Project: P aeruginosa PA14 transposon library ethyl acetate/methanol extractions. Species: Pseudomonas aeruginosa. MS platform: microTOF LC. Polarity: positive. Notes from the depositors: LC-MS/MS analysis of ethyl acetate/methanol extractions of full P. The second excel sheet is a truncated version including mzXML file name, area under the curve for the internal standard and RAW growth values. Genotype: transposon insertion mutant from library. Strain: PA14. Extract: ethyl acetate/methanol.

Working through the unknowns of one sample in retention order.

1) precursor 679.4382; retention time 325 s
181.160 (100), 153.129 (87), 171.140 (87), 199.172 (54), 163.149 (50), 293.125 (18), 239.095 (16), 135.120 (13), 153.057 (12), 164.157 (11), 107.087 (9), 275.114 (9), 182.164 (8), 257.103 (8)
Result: Tentatively CCCCCCCCCC(CC(=O)O)OC(=O)CC(CCCCCCC)OC1OC(C)C(O)C(O)C1OC1OC(C)C(O)C(O)C1O or a related isomer (C34H62O13, [M+H]+). Likely class: Fatty Acyls.
Structure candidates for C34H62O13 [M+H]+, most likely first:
- CCCCCCCCCC(CC(=O)O)OC(=O)CC(CCCCCCC)OC1OC(C)C(O)C(O)C1OC1OC(C)C(O)C(O)C1O (0.16)
- CCCCCCCCCC(CC(=O)OC(CCCCCCC)CC(=O)O)OC1OC(C)C(O)C(O)C1OC1OC(C)C(O)C(O)C1O (0.14)
- CCCCCCCCCC(CC(=O)O)OC(=O)CC(CCCCCCC)OC1OC(C)C(O)C(OC2OC(C)C(O)C(O)C2O)C1O (0.04)
- not listed (0.66)
Peaks:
- 293.125 C12H21O8+
- 275.114 C12H19O7+
- 257.103 C12H17O6+
- 181.160 C12H21O+
- 171.140 C10H19O2+
- 163.149 C12H19+
- 153.129 C10H17O+
- 107.087 C8H11+

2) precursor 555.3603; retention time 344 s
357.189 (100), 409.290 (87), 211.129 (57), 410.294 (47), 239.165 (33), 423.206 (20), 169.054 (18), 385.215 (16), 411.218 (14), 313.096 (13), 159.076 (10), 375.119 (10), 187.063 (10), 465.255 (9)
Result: Tentatively CCCCCCCCCC(CC(=O)O)OC(=O)CC(CCCCCCC)OC1OC(C)C(O)C(O)C1O or a related isomer (C28H52O9, [M+Na]+).
Structure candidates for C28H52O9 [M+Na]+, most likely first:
- CCCCCCCCCC(CC(=O)O)OC(=O)CC(CCCCCCC)OC1OC(C)C(O)C(O)C1O (0.41)
- CCCCCCCCCC(CC(=O)OC(CCCCCCC)CC(=O)O)OC1OC(C)C(O)C(O)C1O (0.14)
- not listed (0.45)
Peaks:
- 409.290 C22H42NaO5+
- 385.215 C18H34NaO7+
- 239.165 C14H23O3+
- 211.129 C10H20NaO3+
- 159.076 C9H12NaO+

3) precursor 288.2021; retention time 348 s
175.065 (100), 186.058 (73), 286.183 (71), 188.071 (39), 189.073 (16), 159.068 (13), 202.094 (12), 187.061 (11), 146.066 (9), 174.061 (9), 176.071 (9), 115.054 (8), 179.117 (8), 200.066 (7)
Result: Probably not a sample metabolite as such: magnesium adduct ion, MgC14H29N2ONa+.

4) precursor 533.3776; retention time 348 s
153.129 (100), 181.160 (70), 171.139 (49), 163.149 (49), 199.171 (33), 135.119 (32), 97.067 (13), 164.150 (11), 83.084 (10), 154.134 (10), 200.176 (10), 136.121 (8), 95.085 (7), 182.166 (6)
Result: Tentatively CCCCCCCCCC(CC(=O)OC(CCCCCCC)CC(=O)O)OC1OC(C)C(O)C(O)C1O or a related isomer (C28H52O9, [M+H]+). Likely class: Fatty Acyls.
Structure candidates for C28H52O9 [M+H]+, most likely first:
- CCCCCCCCCC(CC(=O)OC(CCCCCCC)CC(=O)O)OC1OC(C)C(O)C(O)C1O (0.26)
- CCCCCCCCCC(CC(=O)O)OC(=O)CC(CCCCCCC)OC1OC(C)C(O)C(O)C1O (0.18)
- not listed (0.56)
Peaks:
- 199.171 C12H23O2+
- 181.160 C12H21O+
- 171.139 C10H19O2+
- 163.149 C12H19+
- 153.129 C10H17O+
- 95.085 C7H11+
- 83.084 C6H11+

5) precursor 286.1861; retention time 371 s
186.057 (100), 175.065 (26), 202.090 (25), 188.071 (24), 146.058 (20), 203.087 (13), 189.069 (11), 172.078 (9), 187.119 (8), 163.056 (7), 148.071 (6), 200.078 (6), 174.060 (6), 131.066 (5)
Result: Probably not a sample metabolite as such: calcium adduct ion, CaC17H28N+.

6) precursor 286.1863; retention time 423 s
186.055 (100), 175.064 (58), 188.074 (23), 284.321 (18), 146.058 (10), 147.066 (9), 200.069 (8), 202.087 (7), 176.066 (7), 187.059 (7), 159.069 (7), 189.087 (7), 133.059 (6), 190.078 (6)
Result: Probably not a sample metabolite as such: calcium adduct ion, CaC15H29NNa+.

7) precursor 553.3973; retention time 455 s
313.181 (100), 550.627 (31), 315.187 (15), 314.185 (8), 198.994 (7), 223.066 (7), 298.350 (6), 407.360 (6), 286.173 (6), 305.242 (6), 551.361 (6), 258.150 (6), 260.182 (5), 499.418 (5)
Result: Ion formula probably C30H58NaO5S+. A better scan would help confirm this.
Structure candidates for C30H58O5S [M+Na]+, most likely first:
- Didodecyl 3,3'-sulphinylbispropionate, CCCCCCCCCCCCOC(=O)CC[S+]([O-])CCC(=O)OCCCCCCCCCCCC (0.20)
- not listed (0.80)
Peaks:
- 305.242 C18H34NaO2+

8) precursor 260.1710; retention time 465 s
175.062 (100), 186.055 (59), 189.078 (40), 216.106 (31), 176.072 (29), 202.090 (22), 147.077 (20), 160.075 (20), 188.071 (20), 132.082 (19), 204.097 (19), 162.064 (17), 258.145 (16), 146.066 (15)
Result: Probably not a sample metabolite as such: calcium adduct ion, CaC15H26N+. A better scan would help confirm this.

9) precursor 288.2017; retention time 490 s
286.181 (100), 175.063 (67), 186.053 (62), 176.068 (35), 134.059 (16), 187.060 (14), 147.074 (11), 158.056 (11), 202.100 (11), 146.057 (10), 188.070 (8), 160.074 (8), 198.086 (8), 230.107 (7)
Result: Probably not a sample metabolite as such: calcium adduct ion, CaC17H30N+.

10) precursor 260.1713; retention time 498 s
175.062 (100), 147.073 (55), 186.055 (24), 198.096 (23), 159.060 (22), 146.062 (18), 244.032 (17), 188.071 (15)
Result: Probably not a sample metabolite as such: calcium adduct ion, CaC15H26N+. A better scan would help confirm this.

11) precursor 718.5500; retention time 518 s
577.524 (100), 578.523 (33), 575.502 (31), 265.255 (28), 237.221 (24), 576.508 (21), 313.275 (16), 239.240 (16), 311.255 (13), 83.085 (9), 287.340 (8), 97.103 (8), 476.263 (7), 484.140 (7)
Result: Likely the lipid PE 34:1 (C39H76NO8P, [M+H]+).
Peaks:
- 578.523 C33H73NO4P+
- 577.524 C37H69O4+
- 576.508 C33H71NO4P+
- 575.502 C37H67O4+
- 313.275 C19H37O3+
- 311.255 C19H35O3+
- 265.255 C18H33O+
- 237.221 C16H29O+
- 83.085 C6H11+
